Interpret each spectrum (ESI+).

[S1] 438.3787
421.3527 109 C23H49O6+, 239.1489 463 C10H23O6+, 230.9783 66, 190.0845 74, 169.0258 91, 133.0860 798, 109.1008 78 C8H13+, 95.0857 73 C7H11+, 90.9768 125, 89.0598 999, 85.1012 109 C6H13+, 80.9478 102, 71.0858 289 C5H11+, 57.0704 292 C4H9+
Which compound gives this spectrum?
C23H52NO6+; most likely C23H48O6 as [M+NH4]+. No structure assigned. Likely class: Organooxygen compounds. tR 447 s.
Chance of each structure for C23H48O6 [M+NH4]+: 2-[2-[2-[2-(2-tridecoxyethoxy)ethoxy]ethoxy]ethoxy]ethanol, CCCCCCCCCCCCCOCCOCCOCCOCCOCCO (13%); CCCCCCCCCCCC(C)OCCOCCOCCOCCOCCO (in silico) (8%); CCCCCCCC(CCCCC)OCCOCCOCCOCCOCCO (3%); other (76%)

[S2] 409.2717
169.0261 999 C4H10O5P+, 112.9999 677 CH6O4P+, 111.1170 34, 97.1013 66 C7H13+, 95.0856 33, 90.9768 57, 85.1013 32, 83.0858 116 C6H11+, 80.9479 44, 71.0858 55 C5H11+, 69.0702 68 C5H9+, 67.0546 42 C5H7+, 57.0704 115 C4H9+, 57.0341 41 C3H5O+
Best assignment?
C20H42O6P+; most likely C20H41O6P as [M+H]+. No structure assigned. tR 447 s.
Chance of each structure for C20H41O6P [M+H]+: CCCCCCCCCCCCCCCC1OCC(COP(=O)(O)OC)O1 (in silico) (19%); other (81%)

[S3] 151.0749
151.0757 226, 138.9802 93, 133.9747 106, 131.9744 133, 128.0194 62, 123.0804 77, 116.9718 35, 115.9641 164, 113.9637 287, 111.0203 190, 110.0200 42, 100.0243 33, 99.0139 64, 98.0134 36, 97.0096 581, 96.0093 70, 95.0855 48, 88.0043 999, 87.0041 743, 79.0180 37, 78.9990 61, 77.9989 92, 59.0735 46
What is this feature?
Best ion formula, uncertain: C9H11O2+. The call may need more than this one scan. Some main peaks are unassigned, so the spectrum may be mixed. tR 448 s.

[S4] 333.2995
240.2686 116, 163.8022 85, 151.0964 379 C6H15O4+, 137.1731 91, 128.9534 115, 91.0543 471 C7H7+, 89.0597 999, 85.1014 99 C6H13+, 80.9480 106, 71.0858 141 C5H11+, 58.0656 120, 57.0704 181 C4H9+, 53.9745 64
Identity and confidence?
Tentatively 2-[2-(2-tridecoxyethoxy)ethoxy]ethanol, CCCCCCCCCCCCCOCCOCCOCCO or a related isomer (C19H40O4, [M+H]+). Likely class: Organooxygen compounds. tR 448 s.
Chance of each structure for C19H40O4 [M+H]+: 2-[2-(2-tridecoxyethoxy)ethoxy]ethanol, CCCCCCCCCCCCCOCCOCCOCCO (54%); 2-[2-[2-(11-methyldodecoxy)ethoxy]ethoxy]ethanol, CC(C)CCCCCCCCCCOCCOCCOCCO (6%); other (40%)

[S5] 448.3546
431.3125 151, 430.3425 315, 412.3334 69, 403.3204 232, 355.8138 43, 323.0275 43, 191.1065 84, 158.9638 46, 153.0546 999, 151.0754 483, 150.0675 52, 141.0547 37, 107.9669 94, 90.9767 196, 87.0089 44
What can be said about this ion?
Fragments with one fitting formula: 153.0546 C8H9O3+. Tentative formulas, best first: C24H51NO4P+, score 0.59. If right, neutral C24H50NO4P, [M+H]+. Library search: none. tR 449 s.

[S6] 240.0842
240.0845 140 precursor, 173.1008 53, 172.0968 999 C8H14NO3+, 158.0813 258 C7H12NO3+, 87.0441 747 C4H7O2+, 86.0602 51 C4H8NO+, 73.0288 31
Which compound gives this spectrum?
Best ion formula, uncertain: C9H15NNaO5+. Another ion of the same compound would help confirm this. tR 449 s.

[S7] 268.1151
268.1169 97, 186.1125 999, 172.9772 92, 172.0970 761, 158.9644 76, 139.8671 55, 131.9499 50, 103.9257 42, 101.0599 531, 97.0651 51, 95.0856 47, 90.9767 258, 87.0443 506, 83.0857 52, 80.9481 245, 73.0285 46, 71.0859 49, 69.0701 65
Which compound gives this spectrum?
Fragments with one fitting formula: 172.0970 C8H14NO3+, 101.0599 C5H9O2+, 97.0651 C6H9O+, 87.0443 C4H7O2+, 83.0857 C6H11+, 69.0701 C5H9+. Tentative formulas, best first: C11H19NNaO5+, score 0.13; C11H17F3NO3+, score 0.09. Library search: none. tR 450 s.

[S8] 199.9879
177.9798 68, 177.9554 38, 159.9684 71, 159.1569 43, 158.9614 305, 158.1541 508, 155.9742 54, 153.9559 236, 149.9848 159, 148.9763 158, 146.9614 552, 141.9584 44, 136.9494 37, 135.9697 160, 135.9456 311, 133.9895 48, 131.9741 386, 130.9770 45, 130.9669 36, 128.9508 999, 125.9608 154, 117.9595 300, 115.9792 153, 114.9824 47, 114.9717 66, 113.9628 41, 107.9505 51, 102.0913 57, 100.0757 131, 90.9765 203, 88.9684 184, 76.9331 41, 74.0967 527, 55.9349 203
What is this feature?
Likely inorganic or metal-containing ion. tR 450 s.

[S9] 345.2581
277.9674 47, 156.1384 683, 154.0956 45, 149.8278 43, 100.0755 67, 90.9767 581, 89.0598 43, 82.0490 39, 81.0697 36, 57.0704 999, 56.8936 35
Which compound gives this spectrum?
Fragments with one fitting formula: 156.1384 C9H18NO+, 100.0755 C5H10NO+, 57.0704 C4H9+. Formula: undetermined. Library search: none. tR 454 s.

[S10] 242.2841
242.2839 999 precursor, 178.9744 31, 178.9597 114, 177.9797 45, 160.9639 21, 159.9690 232, 149.9839 23, 141.9583 99, 132.9677 35, 131.9742 44, 115.9792 24, 114.9560 37, 113.9636 38, 85.1013 156 C6H13+, 80.9476 25, 71.0859 286 C5H11+, 57.0704 275 C4H9+
Identity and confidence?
Ion formula C16H36N+; adduct and structure open. Likely class: Organonitrogen compounds. A better scan would help confirm this. tR 455 s.

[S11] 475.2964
419.2365 66 C24H36O4P+, 398.8342 45, 363.1721 999 C20H28O4P+, 321.8532 47, 307.1087 738 C16H20O4P+, 287.1086 59, 252.0511 53, 251.0463 852 C12H12O4P+, 123.8804 47, 101.0591 46, 90.9767 42, 80.9479 56, 75.9230 42, 57.0703 195 C4H9+, 52.9324 41
Which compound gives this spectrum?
[M+H]+ of C28H43O4P; best candidate, uncertain: bis(2,4-ditert-butylphenyl) hydrogen phosphate, CC(C)(C)c1ccc(OP(=O)(O)Oc2ccc(C(C)(C)C)cc2C(C)(C)C)c(C(C)(C)C)c1. tR 456 s.
Chance of each structure for C28H43O4P [M+H]+: bis(2,4-ditert-butylphenyl) hydrogen phosphate, CC(C)(C)c1ccc(OP(=O)(O)Oc2ccc(C(C)(C)C)cc2C(C)(C)C)c(C(C)(C)C)c1 (57%); other (43%)

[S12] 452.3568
407.3357 126 C22H47O6+, 405.4208 68, 239.1482 315 C10H23O6+, 232.2551 61, 177.1131 130 C8H17O4+, 169.0262 70, 133.0862 531 C6H13O3+, 130.8922 56, 90.9767 147, 89.0597 999 C4H9O2+, 85.1013 112 C6H13+, 73.0287 491 C3H5O2+, 71.0857 259 C5H11+, 57.0703 250 C4H9+
Identity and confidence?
C23H50NO7+; most likely C23H46O7 as [M+NH4]+. No structure assigned. Likely class: Carboxylic acids and derivatives. tR 458 s.
Chance of each structure for C23H46O7 [M+NH4]+: CCCCCCCCCCCCOCCOCCOCCOCCOCCOC=O (in silico) (9%); C=CCCCCCCCCCOCCOCCOCCOCCOCCOCCO (7%); other (84%)

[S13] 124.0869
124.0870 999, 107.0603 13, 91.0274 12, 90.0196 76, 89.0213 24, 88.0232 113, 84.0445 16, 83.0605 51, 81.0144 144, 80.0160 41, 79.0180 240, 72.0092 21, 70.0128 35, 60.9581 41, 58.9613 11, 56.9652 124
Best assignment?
Best ion formula, uncertain: C6H10N3+. tR 459 s.

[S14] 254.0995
254.0993 133 precursor, 194.0793 68 C8H13NNaO3+, 188.0002 39, 186.1125 145 C9H16NO3+, 173.1007 37, 172.0968 999 C8H14NO3+, 101.0596 73 C5H9O2+, 87.0441 627 C4H7O2+
Best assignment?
[M+Na]+ of C10H17NO5; best candidate, uncertain: 2-[acetyl(2-acetyloxyethyl)amino]ethyl acetate, CC(=O)OCCN(CCOC(C)=O)C(C)=O. tR 459 s.
Chance of each structure for C10H17NO5 [M+Na]+: 2-[acetyl(2-acetyloxyethyl)amino]ethyl acetate, CC(=O)OCCN(CCOC(C)=O)C(C)=O (65%); other (35%)

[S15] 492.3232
475.2947 135, 420.2375 30, 419.2346 378 C24H36O4P+, 364.1739 102, 363.1723 999 C20H28O4P+, 308.1122 52, 307.1088 639 C16H20O4P+, 251.0466 510 C12H12O4P+, 90.9767 47, 57.0704 122 C4H9+
Identity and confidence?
[M+NH4]+ of C28H43O4P; best candidate, uncertain: bis(2,4-ditert-butylphenyl) hydrogen phosphate, CC(C)(C)c1ccc(OP(=O)(O)Oc2ccc(C(C)(C)C)cc2C(C)(C)C)c(C(C)(C)C)c1. Likely class: Organic phosphoric acids and derivatives. tR 460 s.
Chance of each structure for C28H43O4P [M+NH4]+: bis(2,4-ditert-butylphenyl) hydrogen phosphate, CC(C)(C)c1ccc(OP(=O)(O)Oc2ccc(C(C)(C)C)cc2C(C)(C)C)c(C(C)(C)C)c1 (64%); bis(2,6-ditert-butylphenyl) hydrogen phosphate, CC(C)(C)c1cccc(C(C)(C)C)c1OP(=O)(O)Oc1c(C(C)(C)C)cccc1C(C)(C)C (4%); bis(3,5-ditert-butylphenyl) hydrogen phosphate, CC(C)(C)c1cc(OP(=O)(O)Oc2cc(C(C)(C)C)cc(C(C)(C)C)c2)cc(C(C)(C)C)c1 (3%); other (29%)

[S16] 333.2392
333.2408 999 precursor, 272.1567 47, 271.8339 46, 240.2686 60, 149.0596 82, 91.0542 387 C7H7+, 59.0179 39
Best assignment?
Probably FA 18:2;O methyl ester, C19H34O3, as [M+Na]+. Another ion of the same compound would help confirm this. tR 460 s.

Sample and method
Organism or sample type: Mus musculus
Mass spectrometer: Q Exactive
Preparation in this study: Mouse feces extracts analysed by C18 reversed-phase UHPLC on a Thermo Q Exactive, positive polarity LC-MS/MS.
Medium: high-fat diet
Genotype: wild type
Material: feces
Project: SEED - Fpr1
